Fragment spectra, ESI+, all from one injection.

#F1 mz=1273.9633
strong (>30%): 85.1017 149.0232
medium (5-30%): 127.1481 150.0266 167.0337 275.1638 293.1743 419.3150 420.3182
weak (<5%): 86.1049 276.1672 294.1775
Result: Low-mass fragments fit 127.1481 C9H19+, 85.1017 C6H13+. No confident formula. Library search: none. Retention 8.4 min.

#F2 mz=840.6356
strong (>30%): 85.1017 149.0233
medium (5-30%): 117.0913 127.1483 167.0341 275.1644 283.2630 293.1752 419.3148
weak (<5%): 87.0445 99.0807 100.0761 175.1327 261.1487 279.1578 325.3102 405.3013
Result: Low-mass fragments fit 127.1483 C9H19+, 85.1017 C6H13+. No confident formula. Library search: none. Retention 8.1 min.

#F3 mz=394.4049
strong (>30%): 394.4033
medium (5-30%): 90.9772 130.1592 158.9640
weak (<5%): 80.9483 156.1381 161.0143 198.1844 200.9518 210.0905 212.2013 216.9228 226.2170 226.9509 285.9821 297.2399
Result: Tentative composition C26H52NO+. Retention 8.0 min.

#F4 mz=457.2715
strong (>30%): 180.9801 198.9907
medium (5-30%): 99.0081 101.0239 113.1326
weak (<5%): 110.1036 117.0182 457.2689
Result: Tentative composition C26H42KO4+. Another ion of the same compound would help confirm this. Much of the strong signal is not assigned to this ion. Retention 8.7 min.

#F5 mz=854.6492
strong (>30%): 85.1016 [C6H13+] 149.0232 [C8H5O3+]
medium (5-30%): 127.1481 [C9H19+] 275.1637 [C17H23O3+] 293.1743 [C17H25O4+] 419.3150 [C26H43O4+]
weak (<5%): 167.0336
Result: [2M+NH4]+ of C26H42O4; a weak lead is Diisononyl phthalate, CC(C)CCCCCCOC(=O)c1ccccc1C(=O)OCCCCCCC(C)C or something close to it. Another ion of the same compound would help confirm this. Retention 8.4 min.

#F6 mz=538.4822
strong (>30%): 203.1793 [C15H23+]
medium (5-30%): 81.0706 [C6H9+] 95.0860 [C7H11+] 107.0859 [C8H11+] 109.1015 [C8H13+] 119.0857 [C9H11+] 133.1012 [C10H13+] 147.1167 [C11H15+] 161.1323 [C12H17+]
weak (<5%): 105.0700 121.1015 123.1169 [C9H15+] 319.2844
Result: Tentative composition C33H64NO4+. Retention 8.8 min.

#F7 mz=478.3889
strong (>30%): 85.1017 [C6H13+] 149.0233 [C8H5O3+]
medium (5-30%): 167.0337 [C8H7O4+]
weak (<5%): 80.9484 90.9771 99.1171 127.1483 [C9H19+] 141.1638 216.9224 293.1749
Result: Ion C29H52NO4+, likely [M+NH4]+ of C29H48O4; structure open. Retention 8.8 min.

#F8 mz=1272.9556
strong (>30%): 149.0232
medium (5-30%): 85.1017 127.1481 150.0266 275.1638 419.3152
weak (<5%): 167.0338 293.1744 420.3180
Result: Low-mass fragments fit 127.1481 C9H19+, 85.1017 C6H13+. No confident formula. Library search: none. Retention 8.5 min.

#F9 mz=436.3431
strong (>30%): 85.1017 [C6H13+] 149.0232 [C8H5O3+]
medium (5-30%): 127.1481 [C9H19+] 167.0337 [C8H7O4+]
weak (<5%): 293.1743 [C17H25O4+]
Result: [M+NH4]+ of C26H42O4; probably Diisononyl phthalate, CC(C)CCCCCCOC(=O)c1ccccc1C(=O)OCCCCCCC(C)C or a near isomer. Retention 8.2 min.
Ranked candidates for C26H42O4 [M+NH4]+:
  Diisononyl phthalate, CC(C)CCCCCCOC(=O)c1ccccc1C(=O)OCCCCCCC(C)C, p=75%
  Bis(3,5,5-trimethylhexyl) phthalate, CC(CCOC(=O)c1ccccc1C(=O)OCCC(C)CC(C)(C)C)CC(C)(C)C, p=5%
  something else, p=20%

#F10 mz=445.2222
strong (>30%): 202.9621 [C4H4NaO6S+] 220.9725 [C4H6NaO7S+]
medium (5-30%): 315.0872 [C12H20NaO6S+] 333.0970 [C12H22NaO7S+]
weak (<5%): 88.0186 91.9257 96.9957 167.1429 [C11H19O+] 253.1083 373.4100
Result: Likely Docusate, CCCCC(CC)COC(=O)CC(C(=O)OCC(CC)CCCC)S(=O)(=O)O (C20H38O7S, [M+Na]+). Retention 8.7 min.
Ranked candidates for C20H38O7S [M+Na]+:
  Docusate, CCCCC(CC)COC(=O)CC(C(=O)OCC(CC)CCCC)S(=O)(=O)O, p=89%
  something else, p=11%

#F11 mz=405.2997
strong (>30%): 85.1017 [C6H13+] 149.0234 [C8H5O3+]
medium (5-30%): 167.0339 [C8H7O4+] 328.0133
weak (<5%): 80.9485 113.1327 127.1479 200.9516 306.3331 306.3612 355.1862
Result: [M+H]+ of C25H40O4; a weak lead is 2-O-(6-methylheptyl) 1-O-nonyl benzene-1,2-dicarboxylate, CCCCCCCCCOC(=O)c1ccccc1C(=O)OCCCCCC(C)C or something close to it. Class: Benzene and substituted derivatives. Retention 7.9 min.

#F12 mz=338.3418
strong (>30%): 83.0861 [C6H11+] 95.0859 [C7H11+] 97.1016 [C7H13+] 303.3042 [C22H39+ loss of H2O + NH3] 321.3153 [C22H41O+ loss of NH3] 338.3417 [C22H44NO+ precursor]
medium (5-30%): 79.0548 [C6H7+] 81.0704 [C6H9+] 85.1018 [C6H13+] 86.0605 [C4H8NO+] 93.0702 [C7H9+] 97.0652 [C6H9O+] 100.0761 [C5H10NO+] 107.0857 [C8H11+] 109.1015 [C8H13+] 111.0808 [C7H11O+] 111.1170 [C8H15+] 114.0914 [C6H12NO+] 121.1014 [C9H13+] 123.1169 [C9H15+] 125.0962 [C8H13O+] 125.1329 [C9H17+] 128.1071 [C7H14NO+] 135.1169 [C10H15+] 137.1327 [C10H17+] 139.1119 [C9H15O+] 142.1225 [C8H16NO+] 149.1322 [C11H17+] 153.1271 [C10H17O+] 163.1480 [C12H19+] 177.1630 [C13H21+]
weak (<5%): 170.1538 [C10H20NO+] 184.1699 [C11H22NO+] 191.1787 198.1853 [C12H24NO+] 205.1960
Result: Ion C22H44NO+, likely [M+H]+ of C22H43NO; structure open. Class: Fatty Acyls. Retention 8.0 min.

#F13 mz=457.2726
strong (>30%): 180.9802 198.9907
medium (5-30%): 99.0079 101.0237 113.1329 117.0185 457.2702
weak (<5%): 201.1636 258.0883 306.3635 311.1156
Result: Low-mass fragments fit 113.1329 C8H17+, 101.0237 C4H5O3+, 99.0079 C4H3O3+. No confident formula. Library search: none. Retention 8.3 min.

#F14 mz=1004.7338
strong (>30%): 135.1168 [C10H15+] 173.1324 [C13H17+] 257.2262 [C19H29+] 259.2420 [C19H31+]
medium (5-30%): 95.0860 [C7H11+] 109.1014 [C8H13+] 111.1170 [C8H15+] 123.1169 [C9H15+] 125.1325 [C9H17+] 131.0854 [C10H11+] 133.1012 [C10H13+] 149.1327 [C11H17+] 175.1479 [C13H19+] 177.1637 [C13H21+] 185.1326 [C14H17+] 189.1638 [C14H21+] 255.2105 [C19H27+] 401.2691 [C25H37O4+] 683.4688 [C45H63O5+] 687.4977 [C45H67O5+]
weak (<5%): 81.0704 [C6H9+] 83.0859 97.1014 107.0857 121.1013 147.1169 [C11H15+] 149.0230 159.1169 161.1324 163.1479 [C12H19+] 203.1796 685.4774
Result: Tentative composition C65H98NO7+. Retention 8.6 min.

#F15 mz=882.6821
strong (>30%): 85.1017 [C6H13+] 149.0233 [C8H5O3+]
medium (5-30%): 127.1481 [C9H19+] 167.0337 [C8H7O4+] 275.1644 [C17H23O3+] 293.1746 [C17H25O4+] 419.3153 [C26H43O4+]
Result: Ion C54H92NO8+, likely [2M+NH4]+ of C27H44O4; structure open. Another ion of the same compound would help confirm this. Retention 8.2 min.

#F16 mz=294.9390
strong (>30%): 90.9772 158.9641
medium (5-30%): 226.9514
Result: Reads as inorganic or metal-containing ion. Retention 7.9 min.

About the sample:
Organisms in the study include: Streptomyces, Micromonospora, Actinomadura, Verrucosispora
Instrument: Q Exactive
Study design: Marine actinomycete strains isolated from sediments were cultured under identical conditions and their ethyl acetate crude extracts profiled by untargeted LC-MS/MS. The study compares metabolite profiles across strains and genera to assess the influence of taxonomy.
Sample: medium: medium A1; strain: PTE-007; material: bacterial culture crude extract; method: Q Exactive, C18, positive mode; time: 7 days; extract: ethyl acetate
Title: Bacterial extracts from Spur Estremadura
